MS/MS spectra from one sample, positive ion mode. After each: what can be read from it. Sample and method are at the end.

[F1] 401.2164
71.085 85 C5H11+
95.086 12 C7H11+
99.080 100 C6H11O+
105.070 17 C8H9+
107.086 13 C8H11+
109.028 13 C6H5O2+
127.039 29 C6H7O3+
145.101 16 C11H13+
196.096 18
200.092 14
201.164 57 C15H21+
202.167 15
283.263 23
285.133 13 C14H21O6+
Best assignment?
C20H33O8+; most likely C20H32O8 as [M+H]+. No structure assigned. Retention time: 355 s.

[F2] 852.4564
69.070 6 C5H9+
71.085 43 C5H11+
81.033 11 C5H5O+
97.028 9 C5H5O2+
97.065 4
99.080 100 C6H11O+
109.028 12 C6H5O2+
115.075 16 C6H11O2+
127.039 25 C6H7O3+
187.060 24 C8H11O5+
225.112 4
243.122 7 C12H19O5+
285.133 21 C14H21O6+
303.143 15 C14H23O7+
Identity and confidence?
Tentative composition C40H70NO18+. Another ion of the same compound would help confirm this. Retention time: 360 s.

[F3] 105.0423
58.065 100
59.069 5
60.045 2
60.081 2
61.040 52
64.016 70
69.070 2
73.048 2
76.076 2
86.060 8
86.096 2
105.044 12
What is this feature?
Unknown. Retention time: 324 s.

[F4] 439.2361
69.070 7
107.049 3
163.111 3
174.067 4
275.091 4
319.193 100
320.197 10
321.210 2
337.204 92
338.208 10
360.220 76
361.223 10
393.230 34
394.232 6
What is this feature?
Formula candidates: C21H35N4O4S+ 0.15. Precursor loses CH2O2 to 393.230. By mass alone: 69.070 C5H9+. Retention time: 329 s.

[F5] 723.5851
84.080 8 C5H10N+
102.091 17 C5H12NO+
123.116 13 C9H15+
162.075 4 C6H12NO4+
184.169 24 C11H22NO+
202.107 16 C9H16NO4+
283.263 26 C18H35O2+
302.196 11 C15H28NO5+
340.320 100 C21H42NO2+
341.324 13
366.336 4
435.239 9
623.497 8 C36H67N2O6+
723.586 74 C42H79N2O7+ (precursor)
Best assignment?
Tentative composition C42H79N2O7+. Retention time: 330 s.

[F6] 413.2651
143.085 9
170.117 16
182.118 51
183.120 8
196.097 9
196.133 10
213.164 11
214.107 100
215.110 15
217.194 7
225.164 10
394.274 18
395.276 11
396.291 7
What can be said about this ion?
By mass alone: 170.117 C9H16NO2+, 143.085 C11H11+. Retention time: 293 s.

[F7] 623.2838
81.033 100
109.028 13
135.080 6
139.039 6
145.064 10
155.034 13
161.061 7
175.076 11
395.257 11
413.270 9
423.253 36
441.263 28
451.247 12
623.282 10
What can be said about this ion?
Formula candidates: C35H43O10+ 0.70. The first would be C35H42O10 as [M+H]+. If C35H43O10+: fragment formulas: 451.247 C28H35O5+, 441.263 C27H37O5+, 423.253 C27H35O4+, 395.257 C26H35O3+, 175.076 C11H11O2+, 155.034 C7H7O4+, 145.064 C10H9O+, 139.039 C7H7O3+, 135.080 C9H11O+, 109.028 C6H5O2+, 81.033 C5H5O+. Retention time: 305 s.

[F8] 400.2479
71.085 47 C5H11+
81.070 15 C6H9+
95.085 14 C7H11+
99.080 60 C6H11O+
105.070 21 C8H9+
107.085 21 C8H11+
127.039 18 C6H7O3+
145.101 33 C11H13+
159.116 18 C12H15+
196.096 31 C10H14NO3+
200.092 25 C9H14NO4+
201.163 100 C15H21+
296.295 19
382.278 20
Best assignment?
C24H34NO4+; most likely C24H33NO4 as [M+H]+. No structure assigned. Retention time: 351 s.
Structure candidates for C24H33NO4 [M+H]+, most likely first: 29% CC=CC=CC1C=CC2CC(C)CCC2C1(C)C(=O)C1C(=O)NC(C(C)O)C1=O | 20% CC=CC=CC1C=CC2CC(C)CCC2C1(C)C(O)=C1C(=O)C(CO)N(C)C1=O | 51% other

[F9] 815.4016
69.034 7 C4H5O+
69.070 4 C5H9+
71.085 23 C5H11+
81.033 4 C5H5O+
97.028 9 C5H5O2+
99.044 4 C5H7O2+
99.080 32 C6H11O+
109.028 5 C6H5O2+
127.039 14 C6H7O3+
145.049 5 C6H9O4+
397.182 3 C18H30NaO8+
699.319 5 C32H52NaO15+
755.380 8 C36H60NaO15+ (loss of C2H4O2)
815.401 100 C38H64NaO17+ (precursor)
Which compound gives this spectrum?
C38H64NaO17+; most likely C38H64O17 as [M+Na]+. No structure assigned. Another ion of the same compound would help confirm this. Retention time: 357 s.

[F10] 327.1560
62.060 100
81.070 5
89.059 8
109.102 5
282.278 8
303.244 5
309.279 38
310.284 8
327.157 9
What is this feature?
By mass alone: 109.102 C8H13+, 89.059 C4H9O2+, 81.070 C6H9+, 62.060 C2H8NO+. Retention time: 314 s.

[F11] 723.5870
81.070 4 C6H9+
84.081 7 C5H10N+
102.091 16 C5H12NO+
123.117 7 C9H15+
184.170 27 C11H22NO+
202.107 17 C9H16NO4+
283.263 37 C18H35O2+
302.196 12 C15H28NO5+
324.216 4
340.321 100 C21H42NO2+
341.325 6
614.678 5
623.496 5
723.588 64 C42H79N2O7+ (precursor)
What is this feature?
Tentative composition C42H79N2O7+. Retention time: 307 s.

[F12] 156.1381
58.065 48 C3H8N+ (loss of C6H10O)
69.070 4
83.049 4
97.065 3
111.080 1
114.091 100 C6H12NO+ (loss of C3H6)
115.076 3
115.095 23
116.071 3
116.107 6 C6H14NO+ (loss of C3H4)
128.042 2
138.026 5
139.075 3
156.138 26 C9H18NO+ (precursor)
What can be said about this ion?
C9H18NO+; most likely C9H17NO as [M+H]+. No structure assigned. Retention time: 330 s.
Structure candidates for C9H17NO [M+H]+, most likely first: 30% Triacetonamine, CC1(C)CC(=O)CC(C)(C)N1 | 18% 3-amino-3,5,5-trimethylcyclohexan-1-one, CC1(C)CC(=O)CC(C)(N)C1 | 52% other

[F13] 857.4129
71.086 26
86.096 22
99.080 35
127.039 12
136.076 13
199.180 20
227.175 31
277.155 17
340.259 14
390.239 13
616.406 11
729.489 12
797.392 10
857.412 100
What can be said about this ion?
Precursor loses C2H4O2 to 797.392. By mass alone: 136.076 C8H10NO+, 127.039 C6H7O3+, 99.080 C6H11O+, 86.096 C5H12N+, 71.086 C5H11+. Often a marker: 136.076 (tyrosine immonium), 86.096 (leucine or isoleucine immonium); isomers are possible. Retention time: 354 s.

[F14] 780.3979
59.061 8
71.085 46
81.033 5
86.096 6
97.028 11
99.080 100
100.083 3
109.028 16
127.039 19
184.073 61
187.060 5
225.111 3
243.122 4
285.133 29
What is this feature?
By mass alone: 127.039 C6H7O3+, 109.028 C6H5O2+, 99.080 C6H11O+, 97.028 C5H5O2+, 86.096 C5H12N+, 71.085 C5H11+, 59.061 C2H7N2+. Retention time: 362 s.

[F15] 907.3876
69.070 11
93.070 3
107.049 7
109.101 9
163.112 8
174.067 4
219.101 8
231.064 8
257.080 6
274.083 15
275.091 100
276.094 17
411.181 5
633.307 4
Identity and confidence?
By mass alone: 163.112 C11H15O+, 109.101 C8H13+, 107.049 C7H7O+, 69.070 C5H9+. Retention time: 360 s.

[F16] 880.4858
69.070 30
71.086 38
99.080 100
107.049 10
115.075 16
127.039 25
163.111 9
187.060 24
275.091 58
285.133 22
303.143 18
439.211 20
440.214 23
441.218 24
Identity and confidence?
By mass alone: 163.111 C11H15O+, 127.039 C6H7O3+, 115.075 C6H11O2+, 107.049 C7H7O+, 99.080 C6H11O+, 71.086 C5H11+, 69.070 C5H9+. Retention time: 361 s.

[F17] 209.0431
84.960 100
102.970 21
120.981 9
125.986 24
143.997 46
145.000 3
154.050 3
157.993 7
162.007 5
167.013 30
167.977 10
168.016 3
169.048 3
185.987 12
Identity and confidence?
Likely inorganic or metal-containing ion. Retention time: 305 s.

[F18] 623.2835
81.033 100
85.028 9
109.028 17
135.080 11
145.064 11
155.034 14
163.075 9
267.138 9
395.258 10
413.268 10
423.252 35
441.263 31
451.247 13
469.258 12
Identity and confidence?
Formula candidates: C35H43O10+ 0.68. The first would be C35H42O10 as [M+H]+. If C35H43O10+: peaks explained: 469.258 C28H37O6+, 451.247 C28H35O5+, 441.263 C27H37O5+, 423.252 C27H35O4+, 413.268 C26H37O4+, 395.258 C26H35O3+, 267.138 C18H19O2+, 163.075 C10H11O2+, 155.034 C7H7O4+, 145.064 C10H9O+, 135.080 C9H11O+, 109.028 C6H5O2+, 85.028 C4H5O2+, 81.033 C5H5O+. Retention time: 327 s.

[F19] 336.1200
67.054 6 C5H7+
69.070 4 C5H9+
81.070 8 C6H9+
83.085 2 C6H11+
95.085 8 C7H11+
97.101 2 C7H13+
102.091 4 C5H12NO+
119.085 2 C9H11+
123.117 7 C9H15+
151.096 2
283.261 2
308.088 2 C16H15NNaO4+ (loss of C2H4)
316.670 7
336.120 100 C18H19NNaO4+ (precursor)
Best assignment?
Likely Coumarin 314, CCOC(=O)c1cc2cc3c4c(c2oc1=O)CCCN4CCC3 (C18H19NO4, [M+Na]+). Likely class: Coumarins and derivatives. Another ion of the same compound would help confirm this. Retention time: 327 s.

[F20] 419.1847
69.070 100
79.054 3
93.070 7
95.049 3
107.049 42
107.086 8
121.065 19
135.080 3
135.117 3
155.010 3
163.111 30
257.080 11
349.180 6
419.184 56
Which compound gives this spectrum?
Formula candidates: C26H27O5+ 0.86. If C26H27O5+: fragments: 349.180 C23H25O3+, 257.080 C15H13O4+, 163.111 C11H15O+, 121.065 C8H9O+, 107.086 C8H11+, 107.049 C7H7O+, 93.070 C7H9+, 69.070 C5H9+. Retention time: 351 s.

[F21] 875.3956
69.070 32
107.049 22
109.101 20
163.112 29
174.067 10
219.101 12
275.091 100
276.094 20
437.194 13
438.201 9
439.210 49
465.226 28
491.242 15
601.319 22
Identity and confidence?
By mass alone: 163.112 C11H15O+, 109.101 C8H13+, 107.049 C7H7O+, 69.070 C5H9+. Retention time: 325 s.

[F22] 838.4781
69.070 8 C5H9+
71.086 42 C5H11+
81.033 7 C5H5O+
97.065 15 C6H9O+
99.080 100 C6H11O+
100.084 9
109.028 11 C6H5O2+
115.075 8 C6H11O2+
127.039 26 C6H7O3+
243.122 20 C12H19O5+
275.091 21 C15H15O5+
285.133 21 C14H21O6+
577.523 7
838.482 7 C40H72NO17+ (precursor)
Annotation?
C40H72NO17+; most likely C40H68O17 as [M+NH4]+. No structure assigned. Retention time: 360 s.

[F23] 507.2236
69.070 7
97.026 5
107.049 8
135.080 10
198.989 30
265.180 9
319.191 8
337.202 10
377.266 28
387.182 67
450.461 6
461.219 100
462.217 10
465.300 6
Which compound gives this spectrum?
Formula candidates: C22H36N4NaO6S+ 0.10. Precursor loses CH2O2 to 461.219. By mass alone: 135.080 C9H11O+, 107.049 C7H7O+, 69.070 C5H9+. Retention time: 341 s.

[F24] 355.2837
67.054 50 C5H7+
69.070 36 C5H9+
81.070 97 C6H9+
83.085 36 C6H11+
95.085 100 C7H11+
97.101 28 C7H13+
109.101 63 C8H13+
121.101 37 C9H13+
123.117 39 C9H15+
161.132 30 C12H17+
163.148 27 C12H19+
245.226 77 C18H29+
263.237 91 C18H31O+ (loss of C3H8O3)
337.273 69 C21H37O3+ (loss of H2O)
What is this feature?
C21H39O4+; most likely C21H38O4 as [M+H]+. No structure assigned. Retention time: 346 s.

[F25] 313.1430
57.070 2
91.054 100 C7H7+
92.057 4
108.079 1
149.023 44 C8H5O3+
150.026 1
248.899 1
266.911 1
267.172 1
268.097 47
268.125 2
273.076 6
286.107 28
289.925 2
Best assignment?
[M+H]+ of C19H20O4; probably Benzyl butyl phthalate, CCCCOC(=O)c1ccccc1C(=O)OCc1ccccc1 or a near isomer. Retention time: 335 s.
Structure candidates for C19H20O4 [M+H]+, most likely first: 71% Benzyl butyl phthalate, CCCCOC(=O)c1ccccc1C(=O)OCc1ccccc1 | 29% other

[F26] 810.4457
69.033 6 C4H5O+
69.070 6 C5H9+
71.085 42 C5H11+
85.028 8 C4H5O2+
97.028 10 C5H5O2+
97.065 22 C6H9O+
99.080 100 C6H11O+
109.028 11 C6H5O2+
115.075 8 C6H11O2+
127.039 31 C6H7O3+
145.049 6 C6H9O4+
243.122 29 C12H19O5+
261.133 12 C12H21O6+
285.133 15 C14H21O6+
Best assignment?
C38H68NO17+; most likely C38H64O17 as [M+NH4]+. No structure assigned. Retention time: 352 s.

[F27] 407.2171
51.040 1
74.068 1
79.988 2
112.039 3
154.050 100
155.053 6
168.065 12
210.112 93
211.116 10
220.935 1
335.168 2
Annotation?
By mass alone: 168.065 C8H10NO3+, 154.050 C7H8NO3+. Retention time: 316 s.

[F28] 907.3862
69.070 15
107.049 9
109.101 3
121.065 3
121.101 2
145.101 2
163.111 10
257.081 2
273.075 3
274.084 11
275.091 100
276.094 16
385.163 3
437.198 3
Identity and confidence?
By mass alone: 107.049 C7H7O+, 69.070 C5H9+. Retention time: 319 s.

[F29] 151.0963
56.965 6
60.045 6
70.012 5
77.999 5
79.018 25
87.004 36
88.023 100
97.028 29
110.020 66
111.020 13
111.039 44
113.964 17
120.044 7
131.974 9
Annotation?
Tentative composition C6H15O4+. Some main peaks are unassigned, so the spectrum may be mixed. Retention time: 287 s.

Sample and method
Acquired on: Q Exactive
Run type: blank
Method: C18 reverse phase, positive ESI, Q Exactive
Project: Chemical and Genetic Fungal Diversity
